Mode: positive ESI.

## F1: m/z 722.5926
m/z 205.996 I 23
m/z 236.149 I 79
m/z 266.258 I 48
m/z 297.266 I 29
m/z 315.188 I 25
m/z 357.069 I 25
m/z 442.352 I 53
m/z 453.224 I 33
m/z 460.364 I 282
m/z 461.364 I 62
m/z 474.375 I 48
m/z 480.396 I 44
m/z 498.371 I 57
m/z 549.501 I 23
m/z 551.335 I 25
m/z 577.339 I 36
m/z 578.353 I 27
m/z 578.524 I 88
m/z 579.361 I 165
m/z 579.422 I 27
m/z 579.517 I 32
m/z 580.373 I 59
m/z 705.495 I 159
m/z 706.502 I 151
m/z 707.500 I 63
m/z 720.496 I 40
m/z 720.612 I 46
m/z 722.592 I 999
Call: Ion formula probably C43H80NO7+. Elutes at 10.8 min.

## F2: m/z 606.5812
m/z 183.113 I 53
m/z 189.032 I 31
m/z 199.160 I 60
m/z 225.120 I 31
m/z 255.210 I 34
m/z 268.267 I 35
m/z 282.279 I 29
m/z 283.282 I 87
m/z 326.206 I 30
m/z 336.328 I 106
m/z 337.326 I 34
m/z 350.342 I 382 ann C23H44NO+
m/z 351.347 I 46
m/z 352.349 I 29
m/z 364.357 I 999 ann C24H46NO+
m/z 364.436 I 41
m/z 365.360 I 237
m/z 365.416 I 38
m/z 440.428 I 46
m/z 441.124 I 33
m/z 475.184 I 27
m/z 493.399 I 29
m/z 545.473 I 30
m/z 569.318 I 30
m/z 587.435 I 34
m/z 603.408 I 34
m/z 604.525 I 40
m/z 604.571 I 57
Call: Ion formula probably C39H76NO3+. (p = 0.57). Elutes at 10.5 min.

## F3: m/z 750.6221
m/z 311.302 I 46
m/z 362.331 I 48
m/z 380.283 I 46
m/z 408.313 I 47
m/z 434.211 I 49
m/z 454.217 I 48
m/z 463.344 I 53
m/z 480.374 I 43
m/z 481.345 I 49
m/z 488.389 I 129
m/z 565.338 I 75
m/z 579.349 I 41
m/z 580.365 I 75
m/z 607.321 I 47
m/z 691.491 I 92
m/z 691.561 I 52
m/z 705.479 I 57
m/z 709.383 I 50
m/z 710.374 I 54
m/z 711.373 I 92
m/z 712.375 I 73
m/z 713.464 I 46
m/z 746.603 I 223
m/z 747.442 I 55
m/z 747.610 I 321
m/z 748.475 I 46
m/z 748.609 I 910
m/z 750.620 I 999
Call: Ion formula probably C45H84NO7+. Elutes at 11.0 min.

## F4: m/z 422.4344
m/z 305.819 I 42
m/z 306.999 I 39
m/z 317.183 I 41
m/z 322.127 I 57
m/z 340.357 I 999 ann C22H46NO+
m/z 341.365 I 218
m/z 342.373 I 66 ann C22H48NO+
m/z 343.781 I 38
m/z 422.437 I 177 ann C28H56NO+ precursor
Call: Ion C28H56NO+, likely [M+H]+ of C28H55NO; structure open. (p = 0.75). Elutes at 10.8 min.
Structure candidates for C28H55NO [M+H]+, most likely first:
  N-cyclohexyldocosanamide, CCCCCCCCCCCCCCCCCCCCCC(=O)NC1CCCCC1 0.31
  not listed 0.69

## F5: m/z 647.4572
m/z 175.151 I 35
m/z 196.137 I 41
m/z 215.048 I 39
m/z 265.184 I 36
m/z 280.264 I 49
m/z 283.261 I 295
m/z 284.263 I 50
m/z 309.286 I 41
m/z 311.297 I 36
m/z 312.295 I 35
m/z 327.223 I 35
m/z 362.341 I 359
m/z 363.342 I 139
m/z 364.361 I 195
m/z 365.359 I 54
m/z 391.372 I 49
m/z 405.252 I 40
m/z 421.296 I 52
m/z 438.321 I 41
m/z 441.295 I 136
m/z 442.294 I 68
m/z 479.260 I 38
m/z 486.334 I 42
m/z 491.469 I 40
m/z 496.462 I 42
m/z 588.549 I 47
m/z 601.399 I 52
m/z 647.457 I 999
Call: Ion formula probably C42H64O3P+. This scan alone may not settle the call. Elutes at 10.9 min.

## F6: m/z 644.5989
m/z 216.194 I 64
m/z 224.063 I 52
m/z 225.221 I 63 ann C15H29O+
m/z 227.097 I 59
m/z 229.193 I 50
m/z 238.222 I 61
m/z 247.241 I 59 ann C18H31+
m/z 263.240 I 67
m/z 281.278 I 78
m/z 282.276 I 88
m/z 292.275 I 55
m/z 309.119 I 52
m/z 355.066 I 48
m/z 357.058 I 64
m/z 362.341 I 999 ann C24H44NO+
m/z 363.301 I 50
m/z 363.346 I 240
m/z 364.356 I 822 ann C24H46NO+
m/z 365.360 I 243
m/z 380.350 I 64 ann C24H46NO2+
m/z 394.402 I 72
m/z 437.434 I 60 ann C29H57O2+
m/z 449.291 I 62
m/z 497.986 I 48
m/z 505.333 I 118
m/z 515.484 I 52 ann C35H63O2+
m/z 604.495 I 58
m/z 642.596 I 72
Call: Ion formula probably C42H78NO3+. This scan alone may not settle the call. (p = 0.80). Elutes at 10.4 min.

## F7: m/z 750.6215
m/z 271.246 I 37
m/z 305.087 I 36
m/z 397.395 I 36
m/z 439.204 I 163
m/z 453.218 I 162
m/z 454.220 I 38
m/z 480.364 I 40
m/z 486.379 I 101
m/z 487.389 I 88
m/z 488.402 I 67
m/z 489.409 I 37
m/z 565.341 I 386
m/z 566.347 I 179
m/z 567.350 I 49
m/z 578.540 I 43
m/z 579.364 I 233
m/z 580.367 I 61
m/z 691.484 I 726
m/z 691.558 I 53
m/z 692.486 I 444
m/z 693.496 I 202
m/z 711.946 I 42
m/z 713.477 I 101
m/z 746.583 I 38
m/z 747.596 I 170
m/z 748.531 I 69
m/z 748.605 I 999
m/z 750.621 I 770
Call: Ion formula probably C45H84NO7+. This scan alone may not settle the call. Much of the strong signal is not assigned to this ion. Elutes at 10.7 min.

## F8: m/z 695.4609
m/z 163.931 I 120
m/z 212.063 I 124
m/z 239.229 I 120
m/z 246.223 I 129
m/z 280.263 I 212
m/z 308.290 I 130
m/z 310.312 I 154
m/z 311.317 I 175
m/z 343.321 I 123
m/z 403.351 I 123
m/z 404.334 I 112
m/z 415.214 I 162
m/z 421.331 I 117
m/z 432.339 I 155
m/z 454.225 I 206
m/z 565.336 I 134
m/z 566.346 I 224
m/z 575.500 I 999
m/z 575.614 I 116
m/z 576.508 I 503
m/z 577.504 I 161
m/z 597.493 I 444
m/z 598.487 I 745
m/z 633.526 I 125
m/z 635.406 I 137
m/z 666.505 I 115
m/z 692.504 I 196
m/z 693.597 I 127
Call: Composition C37H69NaO8P+; not identified further. This scan alone may not settle the call. Much of the strong signal is not assigned to this ion. Elutes at 10.9 min.

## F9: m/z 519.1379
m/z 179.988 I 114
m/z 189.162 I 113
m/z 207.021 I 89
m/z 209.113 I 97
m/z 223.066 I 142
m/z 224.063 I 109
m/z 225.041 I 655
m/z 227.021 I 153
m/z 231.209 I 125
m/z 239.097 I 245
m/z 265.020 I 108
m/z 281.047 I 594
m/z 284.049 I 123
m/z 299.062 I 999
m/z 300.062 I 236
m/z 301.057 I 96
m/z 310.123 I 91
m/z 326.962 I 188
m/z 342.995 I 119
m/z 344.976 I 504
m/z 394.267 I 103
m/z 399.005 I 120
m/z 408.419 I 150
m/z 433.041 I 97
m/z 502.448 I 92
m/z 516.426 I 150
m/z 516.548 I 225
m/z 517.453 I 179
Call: Likely siloxane background ion. This scan alone may not settle the call. (p = 0.93). Elutes at 10.5 min.

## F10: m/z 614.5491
m/z 224.200 I 57 ann C14H26NO+
m/z 226.037 I 66
m/z 226.222 I 58
m/z 230.154 I 51 ann C15H20NO+
m/z 237.152 I 60
m/z 254.252 I 55
m/z 259.250 I 50
m/z 282.287 I 97
m/z 285.008 I 72
m/z 305.241 I 49
m/z 308.287 I 52
m/z 310.041 I 52
m/z 310.311 I 865 ann C20H40NO+
m/z 311.313 I 230
m/z 329.957 I 56
m/z 332.295 I 411 ann C22H38NO+
m/z 333.291 I 100
m/z 336.326 I 432 ann C22H42NO+
m/z 337.313 I 63
m/z 362.345 I 287
m/z 364.359 I 204
m/z 389.258 I 59
m/z 447.305 I 68
m/z 588.863 I 58
m/z 594.456 I 54
m/z 595.570 I 85
m/z 611.477 I 50
m/z 614.549 I 999 ann C40H72NO3+ precursor
Call: Tentatively the lipid Cer 40:4;O3 (C40H73NO4, [M+H-H2O]+). This scan alone may not settle the call. (p = 0.59). Elutes at 10.6 min.

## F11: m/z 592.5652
m/z 194.189 I 61
m/z 219.213 I 45
m/z 220.210 I 44
m/z 224.206 I 47
m/z 234.932 I 44
m/z 252.945 I 40
m/z 254.248 I 78 ann C16H32NO+
m/z 267.166 I 44
m/z 281.272 I 43
m/z 283.286 I 56
m/z 297.095 I 40
m/z 303.101 I 67
m/z 308.292 I 115
m/z 309.294 I 146
m/z 310.309 I 99 ann C20H40NO+
m/z 311.310 I 80
m/z 318.285 I 46
m/z 327.298 I 42
m/z 327.345 I 42
m/z 336.326 I 999 ann C22H42NO+
m/z 337.331 I 293
m/z 362.358 I 45
m/z 364.356 I 955 ann C24H46NO+
m/z 365.357 I 233
m/z 476.225 I 47
m/z 551.524 I 57
m/z 589.547 I 48
m/z 590.583 I 81
Call: Ion formula probably C38H74NO3+. This scan alone may not settle the call. (p = 0.77). Elutes at 10.3 min.

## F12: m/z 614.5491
m/z 177.165 I 28
m/z 201.167 I 34
m/z 224.133 I 31
m/z 243.205 I 33
m/z 253.111 I 28
m/z 259.165 I 31
m/z 266.178 I 29
m/z 269.103 I 26
m/z 281.263 I 29
m/z 305.250 I 49
m/z 306.258 I 27
m/z 310.311 I 478 ann C20H40NO+
m/z 311.312 I 154
m/z 312.322 I 39
m/z 329.331 I 28
m/z 332.290 I 899 ann C20H39NNaO+
m/z 333.299 I 158
m/z 334.308 I 33
m/z 336.322 I 128 ann C20H43NNaO+
m/z 362.344 I 62
m/z 364.357 I 51 ann C24H46NO+
m/z 365.369 I 31
m/z 371.394 I 37
m/z 476.511 I 32
m/z 611.395 I 32
m/z 611.527 I 40
m/z 612.519 I 49
m/z 614.546 I 999 ann C38H73NNaO3+ precursor
Call: Ion formula probably C38H73NNaO3+. This ion alone may not settle the call. (p = 0.59). Elutes at 10.8 min.

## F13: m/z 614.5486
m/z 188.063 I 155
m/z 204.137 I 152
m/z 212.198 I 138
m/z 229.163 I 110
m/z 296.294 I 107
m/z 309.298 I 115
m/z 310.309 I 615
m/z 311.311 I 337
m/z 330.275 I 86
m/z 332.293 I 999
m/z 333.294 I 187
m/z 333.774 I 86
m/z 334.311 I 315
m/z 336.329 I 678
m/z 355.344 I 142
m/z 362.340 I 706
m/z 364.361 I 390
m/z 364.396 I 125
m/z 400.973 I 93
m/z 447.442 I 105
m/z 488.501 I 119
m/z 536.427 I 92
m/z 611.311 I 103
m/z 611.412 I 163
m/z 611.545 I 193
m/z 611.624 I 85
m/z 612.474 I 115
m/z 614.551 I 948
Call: Ion formula probably C40H72NO3+. This scan alone may not settle the call. Elutes at 10.6 min.

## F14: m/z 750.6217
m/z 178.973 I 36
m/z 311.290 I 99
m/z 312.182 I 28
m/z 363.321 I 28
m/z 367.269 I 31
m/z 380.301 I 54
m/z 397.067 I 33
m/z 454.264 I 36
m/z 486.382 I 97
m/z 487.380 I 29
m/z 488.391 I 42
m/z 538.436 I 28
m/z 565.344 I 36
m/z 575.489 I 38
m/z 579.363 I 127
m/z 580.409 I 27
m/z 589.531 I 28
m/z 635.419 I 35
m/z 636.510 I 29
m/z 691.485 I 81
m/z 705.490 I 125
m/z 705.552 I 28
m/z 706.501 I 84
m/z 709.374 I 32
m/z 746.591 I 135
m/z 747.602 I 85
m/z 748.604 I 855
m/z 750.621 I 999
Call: Ion formula probably C45H84NO7+. Elutes at 11.0 min.

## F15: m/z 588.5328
m/z 182.156 I 29
m/z 231.038 I 39
m/z 232.169 I 46
m/z 247.245 I 41
m/z 262.163 I 34
m/z 287.247 I 26
m/z 304.289 I 31
m/z 308.289 I 71
m/z 310.314 I 112
m/z 318.278 I 27
m/z 332.292 I 999 ann C20H39NNaO+
m/z 333.297 I 188
m/z 334.295 I 49
m/z 334.347 I 23
m/z 336.320 I 47
m/z 364.361 I 37
m/z 392.393 I 28
m/z 408.364 I 44
m/z 459.448 I 27
m/z 486.475 I 25
m/z 530.510 I 23
m/z 542.964 I 23
m/z 565.569 I 29
m/z 569.399 I 32
m/z 572.132 I 23
m/z 585.533 I 36
m/z 586.510 I 48
m/z 588.532 I 949 ann C36H71NNaO3+ precursor
Call: Ion C36H71NNaO3+, likely [M+Na]+ of C36H71NO3; structure open. This ion alone may not settle the call. (p = 0.90). Elutes at 10.5 min.

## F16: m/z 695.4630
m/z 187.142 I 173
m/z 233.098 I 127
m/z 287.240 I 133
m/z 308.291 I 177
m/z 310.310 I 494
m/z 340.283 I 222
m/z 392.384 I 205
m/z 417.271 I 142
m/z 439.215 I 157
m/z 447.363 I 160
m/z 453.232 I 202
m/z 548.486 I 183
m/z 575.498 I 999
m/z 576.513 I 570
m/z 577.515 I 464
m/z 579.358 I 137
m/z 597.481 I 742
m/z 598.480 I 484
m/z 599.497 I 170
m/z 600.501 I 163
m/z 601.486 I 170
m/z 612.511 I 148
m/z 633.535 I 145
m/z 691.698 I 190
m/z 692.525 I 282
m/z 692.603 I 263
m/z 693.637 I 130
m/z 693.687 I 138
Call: Composition C37H69NaO8P+; not identified further. This scan alone may not settle the call. Elutes at 11.0 min.

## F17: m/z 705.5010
m/z 225.097 I 63
m/z 302.071 I 72
m/z 327.081 I 228
m/z 343.008 I 58
m/z 355.076 I 58
m/z 356.074 I 82
m/z 357.066 I 142
m/z 362.341 I 68
m/z 375.303 I 107
m/z 379.097 I 69
m/z 429.087 I 66
m/z 439.204 I 79 ann C26H32O4P+
m/z 446.339 I 85
m/z 448.234 I 68
m/z 448.339 I 60
m/z 453.213 I 410
m/z 454.228 I 58
m/z 565.342 I 363 ann C35H50O4P+
m/z 566.347 I 131
m/z 575.508 I 174
m/z 579.357 I 696 ann C36H52O4P+
m/z 580.356 I 182
m/z 594.388 I 66
m/z 691.484 I 999 ann C44H68O4P+
m/z 692.482 I 247
m/z 702.681 I 83
m/z 703.588 I 163
m/z 705.502 I 238 ann C45H70O4P+ precursor
Call: Ion formula probably C45H70O4P+. This scan alone may not settle the call. (p = 0.75). Elutes at 10.8 min.
Structure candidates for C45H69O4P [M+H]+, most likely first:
  tris(2-nonylphenyl) phosphate, CCCCCCCCCc1ccccc1OP(=O)(Oc1ccccc1CCCCCCCCC)Oc1ccccc1CCCCCCCCC 0.13
  tris(4-nonylphenyl) phosphate, CCCCCCCCCc1ccc(OP(=O)(Oc2ccc(CCCCCCCCC)cc2)Oc2ccc(CCCCCCCCC)cc2)cc1 0.03
  not listed 0.84

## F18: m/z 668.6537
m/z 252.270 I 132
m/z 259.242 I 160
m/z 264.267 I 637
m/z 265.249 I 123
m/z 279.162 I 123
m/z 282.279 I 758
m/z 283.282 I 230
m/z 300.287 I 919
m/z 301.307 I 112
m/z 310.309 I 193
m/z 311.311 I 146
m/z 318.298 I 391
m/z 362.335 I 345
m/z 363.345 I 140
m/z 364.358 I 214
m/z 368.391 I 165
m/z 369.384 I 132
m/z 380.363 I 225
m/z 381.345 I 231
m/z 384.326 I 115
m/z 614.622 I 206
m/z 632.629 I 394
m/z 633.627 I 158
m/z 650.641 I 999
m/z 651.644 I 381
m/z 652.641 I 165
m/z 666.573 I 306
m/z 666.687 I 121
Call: Composition C42H86NO4+; not identified further. Elutes at 10.5 min.

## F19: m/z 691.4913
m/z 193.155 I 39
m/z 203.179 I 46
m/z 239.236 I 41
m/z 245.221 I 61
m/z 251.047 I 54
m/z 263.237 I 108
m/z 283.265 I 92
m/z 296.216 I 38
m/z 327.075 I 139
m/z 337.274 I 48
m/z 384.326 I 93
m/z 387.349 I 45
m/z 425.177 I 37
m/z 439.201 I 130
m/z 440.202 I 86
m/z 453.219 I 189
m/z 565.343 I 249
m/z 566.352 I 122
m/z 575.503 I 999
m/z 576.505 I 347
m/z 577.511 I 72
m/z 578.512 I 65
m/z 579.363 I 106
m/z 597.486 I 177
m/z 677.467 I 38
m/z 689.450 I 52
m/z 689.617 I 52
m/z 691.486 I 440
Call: Ion formula probably C42H68NaO6+. Elutes at 10.4 min.

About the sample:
Acquired on: maXis
Run type: blank
Method: C18 reversed phase, ESI, maXis Q-TOF
Data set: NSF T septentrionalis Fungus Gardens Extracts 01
